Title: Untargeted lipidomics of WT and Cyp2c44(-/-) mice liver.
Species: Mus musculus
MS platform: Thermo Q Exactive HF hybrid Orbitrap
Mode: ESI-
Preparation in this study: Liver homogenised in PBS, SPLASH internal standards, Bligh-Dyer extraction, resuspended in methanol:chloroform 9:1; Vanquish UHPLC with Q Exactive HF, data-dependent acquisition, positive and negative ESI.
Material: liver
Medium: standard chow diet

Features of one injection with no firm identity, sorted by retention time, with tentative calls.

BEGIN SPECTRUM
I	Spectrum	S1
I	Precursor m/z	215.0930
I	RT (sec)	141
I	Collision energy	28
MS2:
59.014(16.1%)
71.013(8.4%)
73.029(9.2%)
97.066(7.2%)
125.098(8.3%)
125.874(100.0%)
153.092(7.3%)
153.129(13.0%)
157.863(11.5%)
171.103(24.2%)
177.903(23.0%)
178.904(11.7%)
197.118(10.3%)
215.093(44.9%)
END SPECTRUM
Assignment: Best ion formula, uncertain: C10H15O5-. The spectrum may be mixed.

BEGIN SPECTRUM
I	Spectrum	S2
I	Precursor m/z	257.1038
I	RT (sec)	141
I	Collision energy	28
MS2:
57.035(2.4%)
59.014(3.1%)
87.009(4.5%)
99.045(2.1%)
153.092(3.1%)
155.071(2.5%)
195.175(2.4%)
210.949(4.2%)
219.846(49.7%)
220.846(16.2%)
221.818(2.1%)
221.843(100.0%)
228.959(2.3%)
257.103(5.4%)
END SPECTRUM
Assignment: Best ion formula, uncertain: C12H17O6-. This ion alone may not settle the call. Some main peaks are unassigned, so the spectrum may be mixed. The spectrum may be mixed.

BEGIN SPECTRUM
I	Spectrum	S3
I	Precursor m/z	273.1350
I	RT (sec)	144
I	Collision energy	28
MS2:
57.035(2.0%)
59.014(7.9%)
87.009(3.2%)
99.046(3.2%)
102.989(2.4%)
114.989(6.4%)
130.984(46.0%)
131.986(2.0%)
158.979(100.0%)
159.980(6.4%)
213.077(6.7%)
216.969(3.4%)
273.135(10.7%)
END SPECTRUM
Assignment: Best ion formula, uncertain: C13H21O6-. This spectrum alone may not be enough to confirm it. Some main peaks are unassigned, so the spectrum may be mixed. The spectrum may be mixed.

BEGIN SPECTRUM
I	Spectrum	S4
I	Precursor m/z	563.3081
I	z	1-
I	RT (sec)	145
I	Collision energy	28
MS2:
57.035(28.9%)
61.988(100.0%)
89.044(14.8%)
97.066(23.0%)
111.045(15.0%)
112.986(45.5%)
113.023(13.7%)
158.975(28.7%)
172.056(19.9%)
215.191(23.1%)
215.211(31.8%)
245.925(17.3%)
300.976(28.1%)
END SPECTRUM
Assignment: Fragments with one fitting formula: 111.045 C6H7O2-, 97.066 C6H9O-, 57.035 C3H5O-. No confident formula. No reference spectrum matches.

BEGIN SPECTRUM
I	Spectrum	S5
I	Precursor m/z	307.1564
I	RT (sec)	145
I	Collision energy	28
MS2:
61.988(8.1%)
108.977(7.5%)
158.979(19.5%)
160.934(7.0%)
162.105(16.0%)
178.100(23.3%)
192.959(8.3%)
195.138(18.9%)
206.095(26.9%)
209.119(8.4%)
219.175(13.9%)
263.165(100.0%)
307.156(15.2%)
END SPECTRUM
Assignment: Best ion formula, uncertain: C17H23O5-. (p = 0.74) The spectrum may be mixed.
Peaks: 162.105 = C11H14O-•; 178.100 = C11H14O2-•; 206.095 = C12H14O3-•; 209.119 = C12H17O3- loss of C5H6O2; 219.175 = C15H23O- loss of C2O4; 263.165 = C16H23O3- loss of CO2; 307.156 = precursor

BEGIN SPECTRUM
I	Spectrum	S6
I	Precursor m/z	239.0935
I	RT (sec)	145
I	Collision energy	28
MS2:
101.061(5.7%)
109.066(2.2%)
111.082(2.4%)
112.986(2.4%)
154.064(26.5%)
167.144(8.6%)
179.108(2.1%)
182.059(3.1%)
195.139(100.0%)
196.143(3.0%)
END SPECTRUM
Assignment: Best ion formula, uncertain: C12H15O5-. This spectrum alone may not be enough to confirm it. Some main peaks are unassigned, so the spectrum may be mixed. The spectrum may be mixed.

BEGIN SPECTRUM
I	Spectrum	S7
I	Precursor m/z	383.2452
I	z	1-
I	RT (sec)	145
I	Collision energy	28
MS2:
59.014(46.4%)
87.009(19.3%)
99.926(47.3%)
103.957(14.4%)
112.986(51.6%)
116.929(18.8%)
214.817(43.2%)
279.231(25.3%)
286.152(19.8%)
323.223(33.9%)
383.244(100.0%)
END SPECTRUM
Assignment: Best ion formula, uncertain: C21H35O6-. This scan alone may not settle the call. The spectrum may be mixed.

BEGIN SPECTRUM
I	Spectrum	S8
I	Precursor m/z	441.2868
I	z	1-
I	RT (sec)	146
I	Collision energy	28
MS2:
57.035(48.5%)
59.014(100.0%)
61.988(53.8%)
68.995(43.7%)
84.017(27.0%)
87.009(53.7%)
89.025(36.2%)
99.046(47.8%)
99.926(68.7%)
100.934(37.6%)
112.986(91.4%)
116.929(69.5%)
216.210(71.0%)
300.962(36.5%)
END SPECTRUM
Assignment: Best ion formula, uncertain: C24H41O7-. This ion alone may not settle the call. The spectrum may be mixed.

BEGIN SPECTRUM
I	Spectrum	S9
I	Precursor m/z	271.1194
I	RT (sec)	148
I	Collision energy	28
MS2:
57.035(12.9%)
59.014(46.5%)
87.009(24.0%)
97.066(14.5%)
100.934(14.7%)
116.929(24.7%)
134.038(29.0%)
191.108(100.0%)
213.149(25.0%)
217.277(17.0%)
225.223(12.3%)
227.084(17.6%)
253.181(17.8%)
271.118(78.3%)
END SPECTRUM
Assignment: Best ion formula, uncertain: C13H19O6-. (p = 0.65) The spectrum may be mixed.
Peaks: 57.035 = C3H5O-; 59.014 = C2H3O2-; 87.009 = C3H3O3- loss of C10H16O3; 97.066 = C6H9O- loss of C7H10O5; 134.038 = C8H6O2-•; 191.108 = C12H15O2- loss of CH4O4; 271.118 = precursor

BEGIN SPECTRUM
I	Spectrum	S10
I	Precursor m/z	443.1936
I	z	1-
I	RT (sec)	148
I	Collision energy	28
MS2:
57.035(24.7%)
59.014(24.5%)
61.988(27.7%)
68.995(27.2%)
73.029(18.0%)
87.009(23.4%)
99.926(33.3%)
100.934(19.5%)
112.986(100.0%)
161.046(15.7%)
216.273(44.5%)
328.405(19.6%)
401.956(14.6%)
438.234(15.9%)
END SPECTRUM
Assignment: Best ion formula, uncertain: C21H31O10-. This ion alone may not settle the call. Some main peaks are unassigned, so the spectrum may be mixed. The spectrum may be mixed.

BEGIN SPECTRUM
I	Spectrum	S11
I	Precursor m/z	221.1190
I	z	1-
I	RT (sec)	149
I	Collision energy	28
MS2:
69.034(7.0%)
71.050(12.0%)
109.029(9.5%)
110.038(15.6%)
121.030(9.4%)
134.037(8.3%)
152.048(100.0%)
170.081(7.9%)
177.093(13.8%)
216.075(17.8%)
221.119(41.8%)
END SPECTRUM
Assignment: C13H17O3-; most likely C13H18O3 as [M-H]-. No structure assigned. (p = 0.86).
Peaks: 69.034 = C4H5O- loss of C9H12O2; 71.050 = C4H7O- loss of C9H10O2; 109.029 = C6H5O2- loss of C7H12O; 110.038 = C6H6O2-•; 121.030 = C7H5O2- loss of C6H12O; 152.048 = C8H8O3-•; 177.093 = C11H13O2- loss of C2H4O; 221.119 = precursor

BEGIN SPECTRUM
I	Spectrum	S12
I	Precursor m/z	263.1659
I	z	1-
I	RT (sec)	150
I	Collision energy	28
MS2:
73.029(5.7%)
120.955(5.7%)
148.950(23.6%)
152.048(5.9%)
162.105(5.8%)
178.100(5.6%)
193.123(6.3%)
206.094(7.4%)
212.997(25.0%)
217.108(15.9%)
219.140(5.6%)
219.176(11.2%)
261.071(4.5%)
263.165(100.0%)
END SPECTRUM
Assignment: Best ion formula, uncertain: C16H23O3-. The spectrum may be mixed.

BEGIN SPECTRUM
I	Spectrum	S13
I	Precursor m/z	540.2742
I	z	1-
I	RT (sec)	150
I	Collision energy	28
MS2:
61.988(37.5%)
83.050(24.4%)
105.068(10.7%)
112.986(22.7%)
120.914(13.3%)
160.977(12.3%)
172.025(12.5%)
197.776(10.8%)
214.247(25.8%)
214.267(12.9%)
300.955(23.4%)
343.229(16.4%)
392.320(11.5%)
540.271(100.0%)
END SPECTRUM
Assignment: Composition C27H43NO8P-; not identified further. This scan alone may not settle the call.

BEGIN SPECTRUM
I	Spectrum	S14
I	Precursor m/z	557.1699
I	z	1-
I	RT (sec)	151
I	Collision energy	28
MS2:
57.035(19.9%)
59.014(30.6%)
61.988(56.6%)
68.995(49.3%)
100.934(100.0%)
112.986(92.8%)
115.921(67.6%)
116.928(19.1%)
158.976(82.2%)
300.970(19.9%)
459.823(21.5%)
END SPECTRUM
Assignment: Fragments with one fitting formula: 59.014 C2H3O2-, 57.035 C3H5O-. No confident formula. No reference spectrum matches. The spectrum may be mixed.

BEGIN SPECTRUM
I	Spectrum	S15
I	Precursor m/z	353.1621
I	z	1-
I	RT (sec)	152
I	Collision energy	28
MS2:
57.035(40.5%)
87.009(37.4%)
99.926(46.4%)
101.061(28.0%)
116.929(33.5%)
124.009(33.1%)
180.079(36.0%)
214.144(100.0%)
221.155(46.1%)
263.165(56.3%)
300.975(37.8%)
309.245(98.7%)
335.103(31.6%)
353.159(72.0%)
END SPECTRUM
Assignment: Best ion formula, uncertain: C18H25O7-. This ion alone may not settle the call.

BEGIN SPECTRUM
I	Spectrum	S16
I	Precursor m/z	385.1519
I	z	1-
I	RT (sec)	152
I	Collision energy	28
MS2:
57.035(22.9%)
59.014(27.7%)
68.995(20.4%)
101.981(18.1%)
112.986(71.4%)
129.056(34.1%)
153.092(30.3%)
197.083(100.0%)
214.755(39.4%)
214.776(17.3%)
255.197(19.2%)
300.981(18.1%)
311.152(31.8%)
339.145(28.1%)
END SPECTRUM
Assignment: Neutral losses: C2H2O3 to 311.152. Fragments with one fitting formula: 129.056 C6H9O3-, 59.014 C2H3O2-, 57.035 C3H5O-. No confident formula. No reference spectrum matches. The spectrum may be mixed.

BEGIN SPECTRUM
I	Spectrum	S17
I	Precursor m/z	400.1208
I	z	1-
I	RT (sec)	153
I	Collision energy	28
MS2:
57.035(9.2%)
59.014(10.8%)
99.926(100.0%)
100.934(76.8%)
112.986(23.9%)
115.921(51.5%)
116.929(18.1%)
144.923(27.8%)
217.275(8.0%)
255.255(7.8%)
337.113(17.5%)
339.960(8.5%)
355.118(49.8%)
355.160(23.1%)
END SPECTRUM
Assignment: Fragments with one fitting formula: 59.014 C2H3O2-, 57.035 C3H5O-. No confident formula. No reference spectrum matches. The spectrum may be mixed.

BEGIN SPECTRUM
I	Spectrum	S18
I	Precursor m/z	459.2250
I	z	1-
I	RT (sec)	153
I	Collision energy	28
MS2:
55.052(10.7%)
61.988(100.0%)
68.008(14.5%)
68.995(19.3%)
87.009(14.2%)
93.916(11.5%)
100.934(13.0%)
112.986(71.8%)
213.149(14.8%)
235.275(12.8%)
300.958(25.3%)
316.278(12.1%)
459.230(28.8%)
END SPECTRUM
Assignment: Best ion formula, uncertain: C22H35O10-. This spectrum alone may not be enough to confirm it. Some main peaks are unassigned, so the spectrum may be mixed. The spectrum may be mixed.

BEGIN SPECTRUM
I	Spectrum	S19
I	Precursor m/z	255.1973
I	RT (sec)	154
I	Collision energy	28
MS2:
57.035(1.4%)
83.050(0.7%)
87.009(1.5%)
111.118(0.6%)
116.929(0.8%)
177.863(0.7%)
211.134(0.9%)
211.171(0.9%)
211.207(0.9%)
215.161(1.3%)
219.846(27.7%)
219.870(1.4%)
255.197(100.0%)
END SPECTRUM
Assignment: Fragments with one fitting formula: 87.009 C3H3O3-, 57.035 C3H5O-. No confident formula. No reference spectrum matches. The spectrum may be mixed.

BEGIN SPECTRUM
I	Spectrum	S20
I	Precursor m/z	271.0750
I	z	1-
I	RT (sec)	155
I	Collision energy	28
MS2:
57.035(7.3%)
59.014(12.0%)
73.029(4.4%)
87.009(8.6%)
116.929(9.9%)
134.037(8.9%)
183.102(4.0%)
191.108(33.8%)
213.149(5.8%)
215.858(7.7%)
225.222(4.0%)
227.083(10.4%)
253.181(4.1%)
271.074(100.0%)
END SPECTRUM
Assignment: Neutral losses: HPO3 to 191.108. Fragments with one fitting formula: 87.009 C3H3O3-, 59.014 C2H3O2-, 57.035 C3H5O-. No confident formula. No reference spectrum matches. The spectrum may be mixed.

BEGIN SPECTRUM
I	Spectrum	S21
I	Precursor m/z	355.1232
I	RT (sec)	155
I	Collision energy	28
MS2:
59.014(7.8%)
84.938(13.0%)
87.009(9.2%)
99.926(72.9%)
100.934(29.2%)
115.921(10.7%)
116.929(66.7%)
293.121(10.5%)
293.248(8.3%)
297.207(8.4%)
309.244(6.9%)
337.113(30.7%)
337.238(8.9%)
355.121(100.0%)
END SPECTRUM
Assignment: Neutral losses: H2O to 337.113. Fragments with one fitting formula: 87.009 C3H3O3-, 59.014 C2H3O2-. No confident formula. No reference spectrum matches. The spectrum may be mixed.

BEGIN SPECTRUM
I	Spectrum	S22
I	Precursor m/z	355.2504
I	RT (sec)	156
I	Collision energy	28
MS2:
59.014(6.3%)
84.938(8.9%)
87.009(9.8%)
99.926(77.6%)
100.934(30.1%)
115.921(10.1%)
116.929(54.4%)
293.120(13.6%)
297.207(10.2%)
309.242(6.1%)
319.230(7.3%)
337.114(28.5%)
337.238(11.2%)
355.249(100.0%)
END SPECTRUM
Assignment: Fragments with one fitting formula: 87.009 C3H3O3-, 59.014 C2H3O2-. No confident formula. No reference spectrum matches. The spectrum may be mixed.

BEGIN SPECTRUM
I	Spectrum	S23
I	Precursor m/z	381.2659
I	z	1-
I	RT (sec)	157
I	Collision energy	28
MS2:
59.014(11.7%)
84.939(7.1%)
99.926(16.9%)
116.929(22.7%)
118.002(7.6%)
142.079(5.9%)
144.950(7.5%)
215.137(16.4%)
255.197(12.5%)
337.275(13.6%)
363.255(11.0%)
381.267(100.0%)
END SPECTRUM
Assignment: Best ion formula, uncertain: C22H37O5-. The spectrum may be mixed.

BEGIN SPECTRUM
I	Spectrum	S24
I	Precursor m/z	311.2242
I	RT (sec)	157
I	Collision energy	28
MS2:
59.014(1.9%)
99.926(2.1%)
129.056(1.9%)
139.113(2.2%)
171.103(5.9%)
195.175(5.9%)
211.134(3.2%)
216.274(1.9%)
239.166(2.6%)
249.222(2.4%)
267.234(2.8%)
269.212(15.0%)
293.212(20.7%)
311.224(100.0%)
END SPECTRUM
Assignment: Best ion formula, uncertain: C18H31O4-. (p = 0.56).
Peaks: 59.014 = C2H3O2-; 129.056 = C6H9O3- loss of C12H22O; 139.113 = C9H15O- loss of C9H16O3; 171.103 = C9H15O3- loss of C9H16O; 211.134 = C12H19O3- loss of C6H12O; 239.166 = C14H23O3- loss of C4H8O; 267.234 = C17H31O2- loss of CO2; 269.212 = C16H29O3- loss of C2H2O; 293.212 = C18H29O3- loss of H2O; 311.224 = precursor

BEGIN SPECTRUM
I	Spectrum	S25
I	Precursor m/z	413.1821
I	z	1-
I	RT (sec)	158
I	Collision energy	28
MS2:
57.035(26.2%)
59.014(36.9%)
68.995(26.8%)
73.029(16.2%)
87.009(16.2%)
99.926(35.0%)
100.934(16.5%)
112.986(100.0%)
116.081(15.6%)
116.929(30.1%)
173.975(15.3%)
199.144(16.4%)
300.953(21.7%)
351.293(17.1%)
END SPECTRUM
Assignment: Fragments with one fitting formula: 87.009 C3H3O3-, 73.029 C3H5O2-, 59.014 C2H3O2-, 57.035 C3H5O-. No confident formula. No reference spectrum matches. The spectrum may be mixed.

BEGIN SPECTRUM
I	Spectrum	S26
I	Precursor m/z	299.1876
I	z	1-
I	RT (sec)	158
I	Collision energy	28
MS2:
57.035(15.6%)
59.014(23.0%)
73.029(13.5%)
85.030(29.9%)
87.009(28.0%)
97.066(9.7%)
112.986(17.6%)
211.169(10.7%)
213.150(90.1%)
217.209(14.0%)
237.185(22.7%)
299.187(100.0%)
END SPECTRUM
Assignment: Best ion formula, uncertain: C16H27O5-. (p = 0.80) The spectrum may be mixed.
Peaks: 57.035 = C3H5O-; 59.014 = C2H3O2-; 73.029 = C3H5O2-; 85.030 = C4H5O2-; 87.009 = C3H3O3-; 97.066 = C6H9O-; 213.150 = C12H21O3- loss of C4H6O2; 299.187 = precursor

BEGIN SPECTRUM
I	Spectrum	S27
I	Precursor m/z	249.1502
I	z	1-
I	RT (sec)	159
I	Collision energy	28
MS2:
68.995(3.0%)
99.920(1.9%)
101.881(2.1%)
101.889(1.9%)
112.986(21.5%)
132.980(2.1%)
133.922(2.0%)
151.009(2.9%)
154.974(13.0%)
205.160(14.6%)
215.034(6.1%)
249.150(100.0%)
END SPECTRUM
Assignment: Composition C15H21O3-; not identified further.

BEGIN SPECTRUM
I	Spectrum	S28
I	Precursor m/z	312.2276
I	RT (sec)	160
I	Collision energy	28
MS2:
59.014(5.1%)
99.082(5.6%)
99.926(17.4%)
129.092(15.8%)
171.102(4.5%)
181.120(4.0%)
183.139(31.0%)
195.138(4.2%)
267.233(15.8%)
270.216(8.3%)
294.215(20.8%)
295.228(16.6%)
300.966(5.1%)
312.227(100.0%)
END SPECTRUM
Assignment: Neutral losses: C2H2O to 270.216. Fragments with one fitting formula: 129.092 C7H13O2-, 99.082 C6H11O-, 59.014 C2H3O2-. No confident formula. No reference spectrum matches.

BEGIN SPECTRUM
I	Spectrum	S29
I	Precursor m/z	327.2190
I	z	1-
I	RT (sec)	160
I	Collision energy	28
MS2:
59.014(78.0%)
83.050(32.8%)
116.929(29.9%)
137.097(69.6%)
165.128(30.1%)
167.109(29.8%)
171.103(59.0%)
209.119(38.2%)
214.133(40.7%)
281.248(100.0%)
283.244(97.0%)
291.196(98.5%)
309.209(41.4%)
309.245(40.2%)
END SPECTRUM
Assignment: Neutral losses: H2O to 309.209. Fragments with one fitting formula: 171.103 C9H15O3-, 167.109 C10H15O2-, 165.128 C11H17O-, 137.097 C9H13O-, 83.050 C5H7O-, 59.014 C2H3O2-. No confident formula. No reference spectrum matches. The spectrum may be mixed.
